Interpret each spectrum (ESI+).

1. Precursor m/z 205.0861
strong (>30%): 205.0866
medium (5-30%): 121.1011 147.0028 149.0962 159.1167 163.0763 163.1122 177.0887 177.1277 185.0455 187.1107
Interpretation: Best ion formula, uncertain: C12H13O3+. This scan alone may not settle the call. RT 864 s.

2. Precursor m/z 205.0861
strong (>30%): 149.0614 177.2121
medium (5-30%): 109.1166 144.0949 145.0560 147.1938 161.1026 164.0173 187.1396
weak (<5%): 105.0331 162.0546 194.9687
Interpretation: Composition C12H13O3+; not identified further. This scan alone may not settle the call. Some main peaks are unassigned, so the spectrum may be mixed. RT 865 s.

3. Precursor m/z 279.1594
strong (>30%): 149.0236 [C8H5O3+]
medium (5-30%): 279.1580 [C16H23O4+ (precursor)]
Interpretation: Tentatively Dibutyl phthalate, CCCCOC(=O)c1ccccc1C(=O)OCCCC or a related isomer (C16H22O4, [M+H]+). Class: Benzene and substituted derivatives. (p = 0.52). RT 868 s.
Ranked candidates for C16H22O4 [M+H]+: Dibutyl phthalate, CCCCOC(=O)c1ccccc1C(=O)OCCCC, p=0.52; Diisobutyl phthalate, CC(C)COC(=O)c1ccccc1C(=O)OCC(C)C, p=0.07; MEHP, CCCCC(CC)COC(=O)c1ccccc1C(=O)O, p=0.05; not listed, p=0.36

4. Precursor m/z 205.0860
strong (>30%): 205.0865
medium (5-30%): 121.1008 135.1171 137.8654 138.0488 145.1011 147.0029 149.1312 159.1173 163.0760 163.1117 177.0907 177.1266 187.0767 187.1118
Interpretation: Best ion formula, uncertain: C12H13O3+. This scan alone may not settle the call. RT 875 s.

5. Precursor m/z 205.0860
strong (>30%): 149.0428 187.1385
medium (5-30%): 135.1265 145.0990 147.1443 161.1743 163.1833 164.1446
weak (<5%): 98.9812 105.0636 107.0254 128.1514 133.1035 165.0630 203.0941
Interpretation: Best ion formula, uncertain: C12H13O3+. This scan alone may not settle the call. Some main peaks are unassigned, so the spectrum may be mixed. RT 876 s.

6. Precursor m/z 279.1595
strong (>30%): 149.0237 [C8H5O3+]
medium (5-30%): 279.1573 [C16H23O4+ (precursor)]
Interpretation: C16H23O4+; most likely C16H22O4 as [M+H]+. No structure assigned. Class: Benzene and substituted derivatives. (p = 0.78). RT 877 s.
Ranked candidates for C16H22O4 [M+H]+: Dibutyl phthalate, CCCCOC(=O)c1ccccc1C(=O)OCCCC, p=0.30; Diisobutyl phthalate, CC(C)COC(=O)c1ccccc1C(=O)OCC(C)C, p=0.07; Octyl hydrogen phthalate, CCCCCCCCOC(=O)c1ccccc1C(=O)O, p=0.07; not listed, p=0.56

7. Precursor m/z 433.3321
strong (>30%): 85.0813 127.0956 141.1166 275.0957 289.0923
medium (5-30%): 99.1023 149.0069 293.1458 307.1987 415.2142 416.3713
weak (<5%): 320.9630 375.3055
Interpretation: Best ion formula, uncertain: C27H45O4+. This scan alone may not settle the call. Some main peaks are unassigned, so the spectrum may be mixed. RT 883 s.

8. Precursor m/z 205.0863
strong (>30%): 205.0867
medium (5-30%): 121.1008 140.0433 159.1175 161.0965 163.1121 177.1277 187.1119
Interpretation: Best ion formula, uncertain: C12H13O3+. This scan alone may not settle the call. RT 885 s.

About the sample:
Organism: Homo sapiens
Acquired on: LTQ Velos ETD
Material: cerebrospinal fluid
Method: lipidomics LC-MS/MS positive mode
Clinical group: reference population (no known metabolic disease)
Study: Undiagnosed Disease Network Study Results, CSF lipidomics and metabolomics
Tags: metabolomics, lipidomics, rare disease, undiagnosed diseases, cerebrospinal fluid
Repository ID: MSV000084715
